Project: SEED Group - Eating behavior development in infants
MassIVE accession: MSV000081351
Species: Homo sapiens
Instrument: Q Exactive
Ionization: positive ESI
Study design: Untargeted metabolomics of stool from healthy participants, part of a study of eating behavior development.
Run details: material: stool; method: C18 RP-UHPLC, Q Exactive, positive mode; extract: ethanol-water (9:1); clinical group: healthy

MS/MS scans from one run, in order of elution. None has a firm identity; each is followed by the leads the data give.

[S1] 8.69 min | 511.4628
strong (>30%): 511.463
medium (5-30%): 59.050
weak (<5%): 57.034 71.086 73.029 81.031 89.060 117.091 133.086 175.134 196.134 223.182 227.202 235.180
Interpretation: Low-mass fragments fit 117.091 C6H13O2+, 89.060 C4H9O2+, 73.029 C3H5O2+, 71.086 C5H11+, 59.050 C3H7O+, 57.034 C3H5O+. Commonly read as 89.060 (polyethylene glycol unit), though other structures fit. Formula candidates: C34H59N2O+ (36% of fragment height). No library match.

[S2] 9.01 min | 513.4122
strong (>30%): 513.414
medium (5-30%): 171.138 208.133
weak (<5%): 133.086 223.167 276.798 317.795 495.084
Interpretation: The ion is C28H58NaO6+. This ion alone may not settle the call.

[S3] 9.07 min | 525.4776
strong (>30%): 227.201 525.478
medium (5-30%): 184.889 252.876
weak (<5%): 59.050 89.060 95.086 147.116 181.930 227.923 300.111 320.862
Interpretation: Low-mass fragments fit 147.116 C11H15+, 95.086 C7H11+, 89.060 C4H9O2+, 59.050 C3H7O+. No formula scored well. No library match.
